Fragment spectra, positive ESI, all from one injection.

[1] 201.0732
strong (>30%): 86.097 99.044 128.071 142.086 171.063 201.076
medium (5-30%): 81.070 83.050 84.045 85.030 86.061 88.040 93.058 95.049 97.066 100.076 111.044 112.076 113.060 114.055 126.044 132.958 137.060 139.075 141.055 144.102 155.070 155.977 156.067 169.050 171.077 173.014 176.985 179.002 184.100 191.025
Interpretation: Precursor loses CH2O to 171.063. By mass alone: 84.045 C4H6NO+. Formula: undetermined. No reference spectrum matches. Elutes at 0.5 min.

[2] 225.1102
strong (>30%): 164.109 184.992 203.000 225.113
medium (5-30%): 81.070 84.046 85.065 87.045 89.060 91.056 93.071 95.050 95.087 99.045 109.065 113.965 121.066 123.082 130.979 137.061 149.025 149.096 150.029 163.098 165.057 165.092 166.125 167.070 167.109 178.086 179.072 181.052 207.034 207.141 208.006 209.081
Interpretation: By mass alone: 99.045 C5H7O2+, 89.060 C4H9O2+, 85.065 C5H9O+, 81.070 C6H9+. Formula: undetermined. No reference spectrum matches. Elutes at 0.7 min.

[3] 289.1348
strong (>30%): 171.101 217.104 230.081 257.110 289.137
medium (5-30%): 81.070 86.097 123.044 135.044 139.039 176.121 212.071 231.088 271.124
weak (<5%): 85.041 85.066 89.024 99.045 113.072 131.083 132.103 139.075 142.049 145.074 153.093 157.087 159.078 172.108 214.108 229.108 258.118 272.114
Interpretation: Precursor loses CH4O to 257.110. By mass alone: 86.097 C5H12N+, 81.070 C6H9+. Formula: undetermined. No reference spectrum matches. Elutes at 0.8 min.

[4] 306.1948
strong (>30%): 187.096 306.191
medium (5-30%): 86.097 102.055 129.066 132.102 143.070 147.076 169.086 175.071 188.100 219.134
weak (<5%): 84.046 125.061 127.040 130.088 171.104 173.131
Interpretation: By mass alone: 129.066 C5H9N2O2+, 102.055 C4H8NO2+, 86.097 C5H12N+. Formula: undetermined. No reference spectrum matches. Elutes at 0.8 min.

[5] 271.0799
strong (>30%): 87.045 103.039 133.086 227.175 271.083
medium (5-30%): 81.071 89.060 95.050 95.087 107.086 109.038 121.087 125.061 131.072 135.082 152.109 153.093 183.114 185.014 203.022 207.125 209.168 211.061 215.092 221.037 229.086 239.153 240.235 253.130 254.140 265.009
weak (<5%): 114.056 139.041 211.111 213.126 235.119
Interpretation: By mass alone: 107.086 C8H11+, 103.039 C4H7O3+, 95.050 C6H7O+, 89.060 C4H9O2+, 87.045 C4H7O2+. Formula: undetermined. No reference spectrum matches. Elutes at 0.9 min.

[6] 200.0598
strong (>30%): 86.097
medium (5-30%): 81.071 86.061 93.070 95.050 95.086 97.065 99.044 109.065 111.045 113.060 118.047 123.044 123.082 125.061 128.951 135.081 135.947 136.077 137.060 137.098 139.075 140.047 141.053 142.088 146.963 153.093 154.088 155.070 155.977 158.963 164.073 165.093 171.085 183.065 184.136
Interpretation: By mass alone: 135.081 C9H11O+, 109.065 C7H9O+, 97.065 C6H9O+, 95.086 C7H11+, 95.050 C6H7O+, 93.070 C7H9+, 86.061 C4H8NO+, 81.071 C6H9+. Formula: undetermined. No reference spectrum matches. Elutes at 1.0 min.

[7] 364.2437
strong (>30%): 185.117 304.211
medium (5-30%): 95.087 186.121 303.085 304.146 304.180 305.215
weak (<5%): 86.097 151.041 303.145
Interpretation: Tentative formulas, best first: C16H34N3O6+ (40% of fragment height). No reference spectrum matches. Elutes at 1.0 min.

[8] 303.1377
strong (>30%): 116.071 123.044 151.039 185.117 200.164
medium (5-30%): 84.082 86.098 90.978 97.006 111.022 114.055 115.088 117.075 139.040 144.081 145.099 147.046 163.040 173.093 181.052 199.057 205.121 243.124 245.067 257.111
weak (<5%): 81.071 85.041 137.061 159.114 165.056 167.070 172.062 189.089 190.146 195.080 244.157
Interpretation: By mass alone: 144.081 C10H10N+, 116.071 C5H10NO2+, 114.055 C5H8NO2+. Formula: undetermined. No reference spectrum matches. Elutes at 1.2 min.

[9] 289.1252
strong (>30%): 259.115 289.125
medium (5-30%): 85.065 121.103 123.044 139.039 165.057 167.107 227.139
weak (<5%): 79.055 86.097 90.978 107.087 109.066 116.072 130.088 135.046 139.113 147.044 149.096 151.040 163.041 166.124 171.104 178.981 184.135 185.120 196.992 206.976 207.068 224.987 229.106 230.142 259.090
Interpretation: Precursor loses CH2O to 259.115. By mass alone: 149.096 C10H13O+, 86.097 C5H12N+, 85.065 C5H9O+. Formula: undetermined. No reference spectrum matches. Elutes at 1.4 min.

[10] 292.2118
strong (>30%): 118.086 [C5H12NO2+] 292.212 [C14H30NO5+ (precursor)]
medium (5-30%): 100.076 [C5H10NO+] 101.060 [C5H9O2+] 102.093 117.091 [C6H13O2+] 123.044 [C7H7O2+] 123.117 [C9H15+] 139.041 140.044 193.142 202.110
weak (<5%): 81.070 [C6H9+] 84.082 85.029 87.045 88.041 89.061 91.056 95.087 97.066 99.044 [C5H7O2+] 99.082 115.040 119.091 124.048 125.060 130.088 139.077 145.051 147.045 165.057 175.135 185.083 195.103 221.084
Interpretation: Tentative composition C14H30NO5+. Another ion of the same compound would help confirm this. Elutes at 1.9 min.

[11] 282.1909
strong (>30%): 89.060 [C4H9O2+] 133.086
medium (5-30%): 99.044 [C5H7O2+] 101.060 [C5H9O2+] 177.112 [C8H17O4+] 265.141 279.021 282.191 [C12H28NO6+ (precursor)]
weak (<5%): 81.034 87.045 [C4H7O2+] 89.024 90.064 95.050 111.080 115.076 134.089 239.149 261.009 264.094
Interpretation: [M+NH4]+ of C12H24O6, probably 18-Crown-6, C1COCCOCCOCCOCCOCCO1. Class: Organooxygen compounds. Elutes at 1.9 min.
Chance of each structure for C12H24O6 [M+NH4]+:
18-Crown-6, C1COCCOCCOCCOCCOCCO1 0.77
other 0.23

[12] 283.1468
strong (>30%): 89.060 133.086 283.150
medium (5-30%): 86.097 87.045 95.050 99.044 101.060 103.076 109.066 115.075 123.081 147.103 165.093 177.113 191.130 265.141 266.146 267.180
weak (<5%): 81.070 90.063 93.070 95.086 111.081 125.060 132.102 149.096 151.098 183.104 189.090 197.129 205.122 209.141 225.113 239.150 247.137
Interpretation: By mass alone: 123.081 C8H11O+, 103.076 C5H11O2+, 101.060 C5H9O2+, 99.044 C5H7O2+, 95.050 C6H7O+, 89.060 C4H9O2+, 87.045 C4H7O2+, 86.097 C5H12N+. Formula: undetermined. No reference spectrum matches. Elutes at 2.0 min.

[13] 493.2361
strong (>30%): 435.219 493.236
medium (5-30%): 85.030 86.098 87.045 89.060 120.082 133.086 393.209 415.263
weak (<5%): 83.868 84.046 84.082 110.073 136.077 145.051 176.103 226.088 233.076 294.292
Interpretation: By mass alone: 89.060 C4H9O2+, 87.045 C4H7O2+. Formula: undetermined. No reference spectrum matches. Elutes at 2.0 min.

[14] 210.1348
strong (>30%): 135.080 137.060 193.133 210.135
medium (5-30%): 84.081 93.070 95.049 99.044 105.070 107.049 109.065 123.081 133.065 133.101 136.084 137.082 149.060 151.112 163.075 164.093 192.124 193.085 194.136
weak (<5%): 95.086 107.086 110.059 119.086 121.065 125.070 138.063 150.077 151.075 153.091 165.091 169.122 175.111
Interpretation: Composition C9H16N5O+; not identified further. Elutes at 2.0 min.

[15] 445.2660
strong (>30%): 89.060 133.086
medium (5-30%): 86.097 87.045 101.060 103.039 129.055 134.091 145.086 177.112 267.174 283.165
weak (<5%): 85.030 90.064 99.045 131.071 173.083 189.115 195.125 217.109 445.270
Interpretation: By mass alone: 103.039 C4H7O3+, 101.060 C5H9O2+, 89.060 C4H9O2+, 87.045 C4H7O2+, 86.097 C5H12N+. Tentative formulas, best first: C20H37N4O7+ (88% of fragment height). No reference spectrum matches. Elutes at 2.0 min.

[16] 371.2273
strong (>30%): 89.060 [C4H9O2+ (piece *CCOCCO)] 133.086
medium (5-30%): 86.097 87.045 [C4H7O2+] 103.039 [C4H7O3+] 103.076 [C5H11O2+] 147.102 [C7H15O3+] 177.112 [C8H17O4+ (piece *CCOCCOCCOCCO)] 202.107 327.201 [C14H31O8+] 355.233 371.233
weak (<5%): 81.071 84.082 90.064 95.050 99.044 [C5H7O2+] 99.081 [C6H11O+] 101.060 105.072 107.072 112.077 123.045 123.082 123.119 131.072 132.102 134.091 158.120 195.126 239.148 [C10H23O6+ (piece *OCCOCCOCCOCCOCCO)] 242.153 260.117 272.154 295.170 297.195
Interpretation: [M+H]+ of C16H34O9, probably Octaethylene glycol, OCCOCCOCCOCCOCCOCCOCCOCCO. Class: Organooxygen compounds. Elutes at 2.3 min.
Chance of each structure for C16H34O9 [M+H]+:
Octaethylene glycol, OCCOCCOCCOCCOCCOCCOCCOCCO 0.72
other 0.28

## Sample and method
Listed for the study as a whole: Homo sapiens, environmental samples
Instrument: Orbitrap (Q-Exactive)
Study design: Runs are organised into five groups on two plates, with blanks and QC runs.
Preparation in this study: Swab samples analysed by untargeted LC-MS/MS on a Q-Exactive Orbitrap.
Material: swab
Repository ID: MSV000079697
